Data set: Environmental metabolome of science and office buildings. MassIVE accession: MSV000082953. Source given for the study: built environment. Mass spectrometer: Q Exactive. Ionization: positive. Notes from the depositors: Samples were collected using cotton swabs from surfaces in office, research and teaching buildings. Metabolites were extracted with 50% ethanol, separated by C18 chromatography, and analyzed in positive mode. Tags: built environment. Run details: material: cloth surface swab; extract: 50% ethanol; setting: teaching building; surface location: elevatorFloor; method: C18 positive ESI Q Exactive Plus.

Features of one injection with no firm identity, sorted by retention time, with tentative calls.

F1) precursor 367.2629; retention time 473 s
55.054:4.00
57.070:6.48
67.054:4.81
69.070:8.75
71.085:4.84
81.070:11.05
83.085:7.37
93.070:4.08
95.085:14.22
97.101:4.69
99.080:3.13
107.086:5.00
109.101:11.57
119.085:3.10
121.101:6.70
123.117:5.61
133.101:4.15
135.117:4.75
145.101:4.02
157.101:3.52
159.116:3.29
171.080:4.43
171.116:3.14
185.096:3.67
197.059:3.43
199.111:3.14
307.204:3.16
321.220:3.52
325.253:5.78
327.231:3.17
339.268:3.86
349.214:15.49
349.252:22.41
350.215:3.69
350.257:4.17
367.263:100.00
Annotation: Losses from the precursor: H2O to 349.252, CO to 339.268, C2H2O to 325.253. Small ions: 171.116 C13H15+, 159.116 C12H15+, 157.101 C12H13+, 145.101 C11H13+, 135.117 C10H15+, 133.101 C10H13+, 123.117 C9H15+, 121.101 C9H13+, 119.085 C9H11+, 109.101 C8H13+, 107.086 C8H11+, 99.080 C6H11O+, 97.101 C7H13+, 95.085 C7H11+, 93.070 C7H9+, 83.085 C6H11+, 81.070 C6H9+, 71.085 C5H11+, 69.070 C5H9+, 67.054 C5H7+, 57.070 C4H9+, 55.054 C4H7+.

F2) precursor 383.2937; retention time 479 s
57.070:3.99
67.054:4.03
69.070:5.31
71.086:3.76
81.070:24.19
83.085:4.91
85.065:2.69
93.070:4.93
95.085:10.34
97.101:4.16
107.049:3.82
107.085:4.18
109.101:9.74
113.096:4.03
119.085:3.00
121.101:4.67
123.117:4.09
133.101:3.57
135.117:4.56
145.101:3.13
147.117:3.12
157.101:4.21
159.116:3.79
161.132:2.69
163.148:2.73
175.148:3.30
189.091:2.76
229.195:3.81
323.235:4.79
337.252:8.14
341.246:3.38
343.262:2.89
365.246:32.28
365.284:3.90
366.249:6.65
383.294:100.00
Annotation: The ion is C26H39O2+.
Peaks:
- 57.070 C4H9+
- 67.054 C5H7+
- 69.070 C5H9+
- 71.086 C5H11+
- 81.070 C6H9+
- 83.085 C6H11+
- 85.065 C5H9O+
- 93.070 C7H9+
- 95.085 C7H11+
- 97.101 C7H13+
- 107.049 C7H7O+
- 107.085 C8H11+
- 109.101 C8H13+
- 113.096 C7H13O+
- 119.085 C9H11+
- 121.101 C9H13+
- 123.117 C9H15+
- 133.101 C10H13+
- 135.117 C10H15+
- 145.101 C11H13+
- 147.117 C11H15+
- 157.101 C12H13+
- 159.116 C12H15+
- 161.132 C12H17+
- 163.148 C12H19+
- 175.148 C13H19+
- 189.091 C12H13O2+ (loss of C14H26)
- 229.195 C17H25+ (loss of C9H14O2)
- 337.252 C24H33O+ (loss of C2H6O)
- 341.246 C23H33O2+ (loss of C3H6)
- 343.262 C23H35O2+ (loss of C3H4)
- 365.284 C26H37O+ (loss of H2O)
- 383.294 C26H39O2+ (precursor)

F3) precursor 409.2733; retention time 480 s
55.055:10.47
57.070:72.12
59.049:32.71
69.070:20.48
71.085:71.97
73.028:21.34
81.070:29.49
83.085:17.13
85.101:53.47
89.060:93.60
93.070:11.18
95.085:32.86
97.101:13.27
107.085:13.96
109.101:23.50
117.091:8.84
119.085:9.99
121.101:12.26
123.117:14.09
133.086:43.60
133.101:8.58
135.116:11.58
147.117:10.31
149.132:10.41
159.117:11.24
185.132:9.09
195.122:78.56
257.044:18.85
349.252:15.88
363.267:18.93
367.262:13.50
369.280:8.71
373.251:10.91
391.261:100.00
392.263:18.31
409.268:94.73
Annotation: Losses from the precursor: 2 H2O to 373.251, C2H2O to 367.262, CH2O2 to 363.267, C2H4O2 to 349.252. Small ions: 159.117 C12H15+, 149.132 C11H17+, 147.117 C11H15+, 135.116 C10H15+, 133.101 C10H13+, 133.086 C6H13O3+, 123.117 C9H15+, 121.101 C9H13+, 119.085 C9H11+, 117.091 C6H13O2+, 109.101 C8H13+, 107.085 C8H11+, 97.101 C7H13+, 95.085 C7H11+, 93.070 C7H9+, 89.060 C4H9O2+, 85.101 C6H13+, 83.085 C6H11+, 81.070 C6H9+, 73.028 C3H5O2+, 71.085 C5H11+, 69.070 C5H9+, 59.049 C3H7O+, 57.070 C4H9+, 55.055 C4H7+.
